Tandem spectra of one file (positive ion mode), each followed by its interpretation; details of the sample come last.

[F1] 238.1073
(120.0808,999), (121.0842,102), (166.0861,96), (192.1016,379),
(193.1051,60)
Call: [M+H]+ of C12H15NO4; best candidate, uncertain: N-lactoyl-phenylalanine, CC(O)C(=O)NC(Cc1ccccc1)C(=O)O. Class: Carboxylic acids and derivatives. RT 2.5 min.
Candidates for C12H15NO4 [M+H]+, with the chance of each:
N-lactoyl-phenylalanine, CC(O)C(=O)NC(Cc1ccccc1)C(=O)O (0.60)
3-hydroxypropionyl phenylalanine, O=C(CCO)NC(Cc1ccccc1)C(=O)O (0.07)
other (0.33)
Peaks:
120.0808 = C8H10N+
166.0861 = C9H12NO2+
192.1016 = C11H14NO2+

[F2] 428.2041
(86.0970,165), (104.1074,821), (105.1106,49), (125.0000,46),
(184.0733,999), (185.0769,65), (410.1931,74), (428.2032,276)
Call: Likely the lipid LPC 9:1;O2 (C17H34NO9P, [M+H]+). RT 2.3 min.
Peaks:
86.0970 = C5H12N+
104.1074 = C5H14NO+
125.0000 = C2H6O4P+
184.0733 = C5H15NO4P+
410.1931 = C17H33NO8P+
428.2032 = C17H35NO9P+ precursor

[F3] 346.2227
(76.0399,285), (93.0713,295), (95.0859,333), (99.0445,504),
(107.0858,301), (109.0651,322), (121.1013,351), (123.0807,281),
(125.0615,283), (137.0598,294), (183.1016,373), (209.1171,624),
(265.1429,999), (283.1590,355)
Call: Candidate ion formulas, none certain: C17H32NO6+, score 0.40. Small ions: 123.0807 C8H11O+, 121.1013 C9H13+, 109.0651 C7H9O+, 107.0858 C8H11+, 99.0445 C5H7O2+, 95.0859 C7H11+, 76.0399 C2H6NO2+. RT 2.5 min.

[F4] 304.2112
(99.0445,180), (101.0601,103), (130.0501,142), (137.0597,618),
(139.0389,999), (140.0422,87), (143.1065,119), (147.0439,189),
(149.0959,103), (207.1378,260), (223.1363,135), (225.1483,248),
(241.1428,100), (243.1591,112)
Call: Ion formula probably C15H30NO5+. A better scan would help confirm this. RT 2.2 min.
Candidates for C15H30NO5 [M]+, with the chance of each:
C[N+](C)(CCO)CCOC(=O)CCCCCCCC(=O)O (in silico) (0.10)
other (0.90)
Peaks:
99.0445 = C5H7O2+
101.0601 = C5H9O2+
130.0501 = C5H8NO3+
137.0597 = C8H9O2+
139.0389 = C7H7O3+
143.1065 = C8H15O2+
147.0439 = C9H7O2+
149.0959 = C10H13O+
207.1378 = C13H19O2+
225.1483 = C13H21O3+
241.1428 = C13H21O4+
243.1591 = C13H23O4+

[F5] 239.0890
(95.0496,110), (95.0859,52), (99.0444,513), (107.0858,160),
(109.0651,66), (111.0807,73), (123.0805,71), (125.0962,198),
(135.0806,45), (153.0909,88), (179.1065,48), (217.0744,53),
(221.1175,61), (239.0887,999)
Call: Likely formula C10H16O5 ([M+Na]+, ion C10H16NaO5+). RT 2.4 min.
Peaks:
95.0496 = C6H7O+
95.0859 = C7H11+
99.0444 = C5H7O2+
107.0858 = C8H11+
109.0651 = C7H9O+
111.0807 = C7H11O+
123.0805 = C8H11O+
125.0962 = C8H13O+
135.0806 = C9H11O+
153.0909 = C9H13O2+
239.0887 = C10H16NaO5+ precursor

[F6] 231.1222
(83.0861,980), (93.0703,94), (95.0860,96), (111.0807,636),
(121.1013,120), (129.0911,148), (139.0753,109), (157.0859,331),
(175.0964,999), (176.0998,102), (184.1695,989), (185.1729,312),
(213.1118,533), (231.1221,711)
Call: Ion formula probably C11H19O5+. RT 2.3 min.
Peaks:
83.0861 = C6H11+
93.0703 = C7H9+
95.0860 = C7H11+
111.0807 = C7H11O+
121.1013 = C9H13+
129.0911 = C7H13O2+
139.0753 = C8H11O2+
157.0859 = C8H13O3+
175.0964 = C8H15O4+
213.1118 = C11H17O4+
231.1221 = C11H19O5+ precursor

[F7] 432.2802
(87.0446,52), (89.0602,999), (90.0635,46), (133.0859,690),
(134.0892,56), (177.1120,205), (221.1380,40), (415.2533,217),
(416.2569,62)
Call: Likely Nonaethylene glycol, OCCOCCOCCOCCOCCOCCOCCOCCOCCO (C18H38O10, [M+NH4]+). Class: Organooxygen compounds. RT 2.1 min.
Candidates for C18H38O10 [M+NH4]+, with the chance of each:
Nonaethylene glycol, OCCOCCOCCOCCOCCOCCOCCOCCOCCO (0.88)
other (0.12)
Peaks:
87.0446 = C4H7O2+
89.0602 = C4H9O2+ from *CCOCCO
133.0859 = C6H13O3+ from *CCOCCOCCO
177.1120 = C8H17O4+ from *CCOCCOCCOCCO
221.1380 = C10H21O5+ from *CCOCCOCCOCCOCCO
415.2533 = C18H39O10+

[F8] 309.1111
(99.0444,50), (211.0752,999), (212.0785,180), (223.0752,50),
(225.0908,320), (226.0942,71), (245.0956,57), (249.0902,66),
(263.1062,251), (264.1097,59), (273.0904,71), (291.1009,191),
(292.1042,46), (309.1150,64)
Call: Ion formula probably C19H17O4+. RT 2.4 min.
Candidates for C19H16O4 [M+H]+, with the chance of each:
O=C1C=Cc2ccc(O)c(c2)-c2cc(ccc2O)CCC(=O)C1 (in silico) (0.07)
O=C1C=CC(=O)Cc2ccc(O)c(c2)-c2cc(ccc2O)CC1 (in silico) (0.04)
other (0.89)
Peaks:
99.0444 = C5H7O2+
211.0752 = C14H11O2+
223.0752 = C15H11O2+
225.0908 = C15H13O2+
245.0956 = C18H13O+
249.0902 = C17H13O2+
263.1062 = C18H15O2+
273.0904 = C19H13O2+
291.1009 = C19H15O3+
309.1150 = C19H17O4+ precursor

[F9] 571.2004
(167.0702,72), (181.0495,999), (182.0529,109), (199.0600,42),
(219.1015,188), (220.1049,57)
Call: Likely formula C26H34O14 ([M+H]+, ion C26H35O14+). RT 2.3 min.
Peaks:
167.0702 = C9H11O3+
181.0495 = C9H9O4+
199.0600 = C9H11O5+
219.1015 = C13H15O3+

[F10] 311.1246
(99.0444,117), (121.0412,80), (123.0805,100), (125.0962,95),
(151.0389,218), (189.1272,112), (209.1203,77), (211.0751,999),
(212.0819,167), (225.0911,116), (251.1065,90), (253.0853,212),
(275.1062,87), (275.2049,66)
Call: Small ions: 125.0962 C8H13O+, 123.0805 C8H11O+, 99.0444 C5H7O2+. RT 2.2 min.

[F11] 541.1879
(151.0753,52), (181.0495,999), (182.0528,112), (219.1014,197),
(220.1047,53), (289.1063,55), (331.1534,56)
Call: Candidate ion formulas, none certain: C20H33N2O15+, score 0.77. If C20H33N2O15+: fragments: 331.1534 C19H23O5+, 289.1063 C16H17O5+, 219.1014 C13H15O3+, 181.0495 C9H9O4+, 151.0753 C9H11O2+. RT 2.5 min.

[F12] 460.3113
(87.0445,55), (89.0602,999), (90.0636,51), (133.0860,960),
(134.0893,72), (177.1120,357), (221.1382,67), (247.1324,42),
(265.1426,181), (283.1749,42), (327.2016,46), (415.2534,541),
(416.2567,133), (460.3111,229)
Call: [M+NH4]+ of C20H42O10; best candidate, uncertain: PEG-10EO, CCOCCOCCOCCOCCOCCOCCOCCOCCOCCO. Class: Organooxygen compounds. RT 2.1 min.
Candidates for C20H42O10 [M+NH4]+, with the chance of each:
PEG-10EO, CCOCCOCCOCCOCCOCCOCCOCCOCCOCCO (0.54)
other (0.46)
Peaks:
87.0445 = C4H7O2+
89.0602 = C4H9O2+
133.0860 = C6H13O3+
177.1120 = C8H17O4+
221.1382 = C10H21O5+
247.1324 = C15H19O3+
283.1749 = C12H27O7+
327.2016 = C14H31O8+
415.2534 = C18H39O10+
460.3111 = C20H46NO10+ precursor

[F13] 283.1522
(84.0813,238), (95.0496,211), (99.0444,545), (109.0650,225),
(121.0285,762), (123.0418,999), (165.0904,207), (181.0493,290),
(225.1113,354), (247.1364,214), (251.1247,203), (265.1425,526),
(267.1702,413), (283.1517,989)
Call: Precursor loses H2O to 265.1425. Small ions: 99.0444 C5H7O2+, 84.0813 C5H10N+. Commonly read as 84.0813 (lysine or pipecolate immonium), though other structures fit. RT 2.5 min.

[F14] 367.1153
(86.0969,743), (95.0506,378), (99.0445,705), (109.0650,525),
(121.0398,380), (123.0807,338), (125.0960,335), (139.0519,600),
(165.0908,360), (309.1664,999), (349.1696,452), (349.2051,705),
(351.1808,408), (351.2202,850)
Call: Small ions: 125.0960 C8H13O+, 123.0807 C8H11O+, 109.0650 C7H9O+, 99.0445 C5H7O2+, 86.0969 C5H12N+. Commonly read as 86.0969 (leucine or isoleucine immonium), though other structures fit. RT 2.4 min.

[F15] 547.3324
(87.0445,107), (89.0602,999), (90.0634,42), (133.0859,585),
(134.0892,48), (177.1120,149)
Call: Likely dodecaethylene glycol, OCCOCCOCCOCCOCCOCCOCCOCCOCCOCCOCCOCCO (C24H50O13, [M+H]+). Class: Organooxygen compounds. RT 2.4 min.
Candidates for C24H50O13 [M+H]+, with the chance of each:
dodecaethylene glycol, OCCOCCOCCOCCOCCOCCOCCOCCOCCOCCOCCOCCO (0.84)
other (0.16)
Peaks:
87.0445 = C4H7O2+
89.0602 = C4H9O2+ from *CCOCCO
133.0859 = C6H13O3+ from *CCOCCOCCO
177.1120 = C8H17O4+ from *CCOCCOCCOCCO

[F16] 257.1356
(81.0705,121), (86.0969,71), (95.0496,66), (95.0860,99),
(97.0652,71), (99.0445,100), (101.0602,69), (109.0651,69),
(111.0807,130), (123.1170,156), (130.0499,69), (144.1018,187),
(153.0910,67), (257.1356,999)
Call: Small ions: 101.0602 C5H9O2+, 95.0860 C7H11+, 81.0705 C6H9+. RT 2.3 min.

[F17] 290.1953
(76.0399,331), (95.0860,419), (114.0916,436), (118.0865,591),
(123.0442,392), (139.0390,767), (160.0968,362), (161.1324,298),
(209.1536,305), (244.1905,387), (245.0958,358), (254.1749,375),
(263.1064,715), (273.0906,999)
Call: Ion formula probably C14H28NO5+. RT 2.4 min.
Peaks:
76.0399 = C2H6NO2+
95.0860 = C7H11+
114.0916 = C6H12NO+
118.0865 = C5H12NO2+
123.0442 = C7H7O2+
139.0390 = C7H7O3+
160.0968 = C7H14NO3+
161.1324 = C12H17+
209.1536 = C13H21O2+
244.1905 = C13H26NO3+
254.1749 = C14H24NO3+

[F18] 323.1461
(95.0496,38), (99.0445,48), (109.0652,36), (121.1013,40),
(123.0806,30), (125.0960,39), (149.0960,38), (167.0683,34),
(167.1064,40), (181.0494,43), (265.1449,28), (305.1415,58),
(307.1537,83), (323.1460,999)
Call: Ion formula probably C15H24NaO6+. This spectrum alone may not be enough to confirm it. RT 2.2 min.
Peaks:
95.0496 = C6H7O+
99.0445 = C5H7O2+
109.0652 = C7H9O+
121.1013 = C9H13+
123.0806 = C8H11O+
125.0960 = C8H13O+
149.0960 = C10H13O+
167.0683 = C7H12NaO3+
167.1064 = C10H15O2+
181.0494 = C9H9O4+
323.1460 = C15H24NaO6+ precursor

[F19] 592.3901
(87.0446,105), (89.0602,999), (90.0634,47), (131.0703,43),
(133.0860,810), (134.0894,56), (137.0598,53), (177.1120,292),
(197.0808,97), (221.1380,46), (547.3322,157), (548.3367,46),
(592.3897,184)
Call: Likely formula C26H54O13 ([M+NH4]+, ion C26H58NO13+). Class: Organooxygen compounds. RT 2.4 min.
Candidates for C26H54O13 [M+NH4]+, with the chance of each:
CCOCCOCCOCCOCCOCCOCCOCCOCCOCCOCCOCCOCCO (0.43)
OCCOCCOCCOCCOCCOCCCCOCCOCCOCCOCCOCCOCCO (0.05)
other (0.52)
Peaks:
87.0446 = C4H7O2+
89.0602 = C4H9O2+
131.0703 = C6H11O3+
133.0860 = C6H13O3+
137.0598 = C8H9O2+
177.1120 = C8H17O4+
197.0808 = C10H13O4+
221.1380 = C10H21O5+
547.3322 = C24H51O13+
592.3897 = C26H58NO13+ precursor

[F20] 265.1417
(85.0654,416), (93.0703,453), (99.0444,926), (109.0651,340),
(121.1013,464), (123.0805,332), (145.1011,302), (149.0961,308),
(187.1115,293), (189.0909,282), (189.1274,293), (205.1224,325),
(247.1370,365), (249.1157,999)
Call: Small ions: 149.0961 C10H13O+, 145.1011 C11H13+, 123.0805 C8H11O+, 121.1013 C9H13+, 109.0651 C7H9O+, 99.0444 C5H7O2+, 93.0703 C7H9+, 85.0654 C5H9O+. RT 2.4 min.

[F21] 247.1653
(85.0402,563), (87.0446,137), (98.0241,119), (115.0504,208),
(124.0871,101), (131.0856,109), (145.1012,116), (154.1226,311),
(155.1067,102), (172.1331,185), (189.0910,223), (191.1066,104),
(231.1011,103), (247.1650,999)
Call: Precursor loses C2H5NO2 to 172.1331. Small ions: 155.1067 C9H15O2+, 154.1226 C9H16NO+, 124.0871 C6H10N3+, 115.0504 C4H7N2O2+, 87.0446 C4H7O2+, 85.0402 C3H5N2O+. RT 2.2 min.

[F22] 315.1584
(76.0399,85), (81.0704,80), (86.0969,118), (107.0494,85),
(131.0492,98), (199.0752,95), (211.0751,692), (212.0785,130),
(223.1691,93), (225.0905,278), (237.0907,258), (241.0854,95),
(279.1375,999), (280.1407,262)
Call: Precursor loses 2 H2O to 279.1375. Small ions: 107.0494 C7H7O+, 86.0969 C5H12N+, 81.0704 C6H9+, 76.0399 C2H6NO2+. RT 2.4 min.

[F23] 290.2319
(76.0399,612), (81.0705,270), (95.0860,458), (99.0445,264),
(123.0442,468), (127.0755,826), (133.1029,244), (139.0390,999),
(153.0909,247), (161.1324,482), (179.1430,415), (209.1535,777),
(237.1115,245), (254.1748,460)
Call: Small ions: 81.0705 C6H9+, 76.0399 C2H6NO2+. RT 2.3 min.

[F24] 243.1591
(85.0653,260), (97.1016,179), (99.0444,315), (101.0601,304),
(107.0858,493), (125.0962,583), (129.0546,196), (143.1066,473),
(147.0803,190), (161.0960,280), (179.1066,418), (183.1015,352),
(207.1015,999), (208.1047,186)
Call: Precursor loses C6H10O4 to 97.1016. Small ions: 143.1066 C8H15O2+, 129.0546 C6H9O3+, 125.0962 C8H13O+, 107.0858 C8H11+, 101.0601 C5H9O2+, 99.0444 C5H7O2+, 97.1016 C7H13+, 85.0653 C5H9O+. RT 2.5 min.

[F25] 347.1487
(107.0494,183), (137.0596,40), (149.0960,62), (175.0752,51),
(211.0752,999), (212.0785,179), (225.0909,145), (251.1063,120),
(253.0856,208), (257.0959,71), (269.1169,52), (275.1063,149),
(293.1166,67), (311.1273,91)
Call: Tentatively Oc1ccc2cc1-c1cc(ccc1O)CC(O)C(O)CC(O)C(O)C2 or a related isomer (C19H22O6, [M+H]+). RT 2.2 min.
Candidates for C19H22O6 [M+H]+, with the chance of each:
Oc1ccc2cc1-c1cc(ccc1O)CC(O)C(O)CC(O)C(O)C2 (0.35)
Oc1ccc2cc1-c1cc(ccc1O)CC(O)C(O)C(O)CC(O)C2 (0.10)
other (0.55)
Peaks:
107.0494 = C7H7O+
137.0596 = C8H9O2+
149.0960 = C10H13O+
175.0752 = C11H11O2+
211.0752 = C14H11O2+
225.0909 = C15H13O2+
251.1063 = C17H15O2+
253.0856 = C16H13O3+
257.0959 = C19H13O+
269.1169 = C17H17O3+
275.1063 = C19H15O2+
293.1166 = C19H17O3+
311.1273 = C19H19O4+

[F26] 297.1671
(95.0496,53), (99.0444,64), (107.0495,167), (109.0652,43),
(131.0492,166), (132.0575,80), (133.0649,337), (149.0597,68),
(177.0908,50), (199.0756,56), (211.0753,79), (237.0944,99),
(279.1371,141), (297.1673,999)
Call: Small ions: 99.0444 C5H7O2+, 95.0496 C6H7O+. RT 2.2 min.

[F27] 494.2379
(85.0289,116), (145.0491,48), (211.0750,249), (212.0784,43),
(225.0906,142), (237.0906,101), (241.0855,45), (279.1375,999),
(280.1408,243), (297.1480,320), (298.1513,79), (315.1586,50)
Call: Likely formula C25H32O9 ([M+NH4]+, ion C25H36NO9+). RT 2.4 min.

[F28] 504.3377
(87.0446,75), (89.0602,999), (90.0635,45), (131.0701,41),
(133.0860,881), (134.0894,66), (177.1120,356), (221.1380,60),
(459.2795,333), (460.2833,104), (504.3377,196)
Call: [M+NH4]+ of C22H46O11; best candidate, uncertain: CCOCCOCCOCCOCCOCCOCCOCCOCCOCCOCCO. Class: Organooxygen compounds. RT 2.3 min.
Candidates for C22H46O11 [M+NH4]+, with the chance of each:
CCOCCOCCOCCOCCOCCOCCOCCOCCOCCOCCO (0.64)
OCCOCCOCCOCCOCCCCOCCOCCOCCOCCOCCO (0.03)
other (0.33)
Peaks:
87.0446 = C4H7O2+
89.0602 = C4H9O2+
131.0701 = C6H11O3+
133.0860 = C6H13O3+
177.1120 = C8H17O4+
221.1380 = C10H21O5+
459.2795 = C20H43O11+
504.3377 = C22H50NO11+ precursor

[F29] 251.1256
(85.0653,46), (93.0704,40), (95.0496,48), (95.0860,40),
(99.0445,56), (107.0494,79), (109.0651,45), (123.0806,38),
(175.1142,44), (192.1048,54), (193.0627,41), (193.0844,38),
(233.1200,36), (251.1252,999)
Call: Small ions: 123.0806 C8H11O+, 109.0651 C7H9O+, 99.0445 C5H7O2+, 95.0860 C7H11+, 95.0496 C6H7O+, 93.0704 C7H9+, 85.0653 C5H9O+. RT 2.2 min.

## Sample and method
Sample origin: Homo sapiens
MS platform: Q Exactive
Preparation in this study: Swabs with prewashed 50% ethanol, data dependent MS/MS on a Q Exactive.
Extract: 50% ethanol swab
Material: skin or object surface swab
Project: MS Group 4 Person 4.1 through 4.4
